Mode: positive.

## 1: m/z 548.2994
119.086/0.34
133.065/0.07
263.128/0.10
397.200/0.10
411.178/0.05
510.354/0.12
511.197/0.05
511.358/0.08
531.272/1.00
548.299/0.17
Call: C33H42NO6+; most likely C33H38O6 as [M+NH4]+. No structure assigned. It comes off at 135 s.
Peak formulas, by exact mass: m/z 119.086 C9H11+ | m/z 133.065 C9H9O+ | m/z 263.128 C15H19O4+ | m/z 397.200 C24H29O5+ | m/z 411.178 C24H27O6+ | m/z 531.272 C33H39O6+ loss of NH3 | m/z 548.299 C33H42NO6+ precursor

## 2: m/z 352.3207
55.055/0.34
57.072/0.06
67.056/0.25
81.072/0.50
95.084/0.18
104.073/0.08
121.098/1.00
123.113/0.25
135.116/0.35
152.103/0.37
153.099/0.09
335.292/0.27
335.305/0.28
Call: Ion formula probably C22H42NO2+. Some main peaks are unassigned, so the spectrum may be mixed. It comes off at 134 s.

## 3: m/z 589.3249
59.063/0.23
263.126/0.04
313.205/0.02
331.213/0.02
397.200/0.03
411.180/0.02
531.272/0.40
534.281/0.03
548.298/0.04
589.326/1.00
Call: Ion formula probably C35H45N2O6+. Another ion of the same compound would help confirm this. It comes off at 136 s.
Peak formulas, by exact mass: m/z 263.126 C15H19O4+ | m/z 397.200 C24H29O5+ | m/z 411.180 C24H27O6+ | m/z 531.272 C33H39O6+ loss of C2H6N2 | m/z 534.281 C32H40NO6+ loss of C3H5N | m/z 548.298 C33H42NO6+ loss of C2H3N | m/z 589.326 C35H45N2O6+ precursor

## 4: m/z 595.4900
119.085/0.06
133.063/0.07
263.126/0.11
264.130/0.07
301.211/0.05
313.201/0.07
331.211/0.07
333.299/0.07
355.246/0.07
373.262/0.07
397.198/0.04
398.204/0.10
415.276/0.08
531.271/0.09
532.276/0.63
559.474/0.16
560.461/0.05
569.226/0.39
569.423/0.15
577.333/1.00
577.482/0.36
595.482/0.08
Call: Ion formula probably C36H67O6+. Another ion of the same compound would help confirm this. Some main peaks are unassigned, so the spectrum may be mixed. It comes off at 138 s.

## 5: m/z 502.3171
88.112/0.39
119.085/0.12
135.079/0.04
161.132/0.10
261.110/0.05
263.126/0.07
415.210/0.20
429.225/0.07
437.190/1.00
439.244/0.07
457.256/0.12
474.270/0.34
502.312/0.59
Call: Fragments with one fitting formula: 161.132 C12H17+, 119.085 C9H11+, 88.112 C5H14N+. It comes off at 54 s.

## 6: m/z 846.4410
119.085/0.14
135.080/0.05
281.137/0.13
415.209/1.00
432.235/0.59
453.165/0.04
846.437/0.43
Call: Ion formula probably C48H64NO12+. Another ion of the same compound would help confirm this. It comes off at 36 s.
Peak formulas, by exact mass: m/z 119.085 C9H11+ | m/z 135.080 C9H11O+ | m/z 281.137 C15H21O5+ | m/z 415.209 C24H31O6+ | m/z 432.235 C24H34NO6+ | m/z 846.437 C48H64NO12+ precursor

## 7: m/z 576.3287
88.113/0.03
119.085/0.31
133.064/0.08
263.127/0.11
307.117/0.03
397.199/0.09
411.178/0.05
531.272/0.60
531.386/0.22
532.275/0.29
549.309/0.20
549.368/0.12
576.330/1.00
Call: Mass differences fit C2H7N to 531.272. Fragments with one fitting formula: 119.085 C9H11+, 88.113 C5H14N+. It comes off at 123 s.

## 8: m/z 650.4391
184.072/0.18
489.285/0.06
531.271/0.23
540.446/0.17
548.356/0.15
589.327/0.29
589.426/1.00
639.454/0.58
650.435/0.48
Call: Ion formula probably C33H65NO9P+. It comes off at 146 s.

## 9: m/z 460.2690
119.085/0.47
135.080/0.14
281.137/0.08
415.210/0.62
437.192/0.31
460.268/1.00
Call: Ion formula probably C26H38NO6+. It comes off at 35 s.
Peak formulas, by exact mass: m/z 119.085 C9H11+ | m/z 135.080 C9H11O+ | m/z 281.137 C15H21O5+ | m/z 415.210 C24H31O6+ loss of C2H7N | m/z 460.268 C26H38NO6+ precursor

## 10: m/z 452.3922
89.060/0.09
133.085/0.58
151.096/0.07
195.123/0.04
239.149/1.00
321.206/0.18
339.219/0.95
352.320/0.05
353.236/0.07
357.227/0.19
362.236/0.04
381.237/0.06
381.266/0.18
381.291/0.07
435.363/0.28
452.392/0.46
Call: Ion formula probably C24H54NO6+. It comes off at 147 s.

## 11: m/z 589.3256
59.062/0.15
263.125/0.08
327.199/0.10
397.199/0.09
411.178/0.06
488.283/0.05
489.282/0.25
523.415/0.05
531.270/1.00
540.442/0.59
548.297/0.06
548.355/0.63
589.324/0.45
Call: Ion formula probably C35H45N2O6+. Another ion of the same compound would help confirm this. It comes off at 146 s.

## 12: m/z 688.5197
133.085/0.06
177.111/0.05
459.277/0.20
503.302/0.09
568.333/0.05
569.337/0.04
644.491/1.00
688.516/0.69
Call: Ion formula probably C34H74NO12+. This scan alone may not settle the call. It comes off at 97 s.

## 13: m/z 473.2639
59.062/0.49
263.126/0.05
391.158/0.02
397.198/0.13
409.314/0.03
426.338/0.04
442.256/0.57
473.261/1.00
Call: Ion formula probably C22H43NaO7P+. Another ion of the same compound would help confirm this. Some main peaks are unassigned, so the spectrum may be mixed. It comes off at 57 s.

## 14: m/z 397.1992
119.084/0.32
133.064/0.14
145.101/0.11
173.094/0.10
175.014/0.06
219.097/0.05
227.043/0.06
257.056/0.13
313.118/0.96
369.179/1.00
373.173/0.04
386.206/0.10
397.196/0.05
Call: Ion formula C24H29O5+; adduct and structure open. This scan alone may not settle the call. Some main peaks are unassigned, so the spectrum may be mixed. It comes off at 53 s.

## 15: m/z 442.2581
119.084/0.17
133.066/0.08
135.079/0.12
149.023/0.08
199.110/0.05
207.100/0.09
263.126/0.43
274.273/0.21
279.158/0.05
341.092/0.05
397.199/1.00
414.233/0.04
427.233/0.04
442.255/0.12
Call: Ion formula probably C26H36NO5+. It comes off at 68 s.
Peak formulas, by exact mass: m/z 119.084 C9H11+ | m/z 149.023 C8H5O3+ | m/z 199.110 C14H15O+ | m/z 207.100 C12H15O3+ | m/z 263.126 C15H19O4+ | m/z 279.158 C16H23O4+ | m/z 397.199 C24H29O5+ loss of C2H7N | m/z 442.255 C26H36NO5+ precursor

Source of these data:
Source: Homo sapiens
Study design: Human plasma lipidomics after dietary interventions: a saturated versus monounsaturated fat diet for 4 weeks, or overfeeding for 2 weeks. Runs are mostly individual plasma samples plus reference pooled samples.
Material: plasma
Title: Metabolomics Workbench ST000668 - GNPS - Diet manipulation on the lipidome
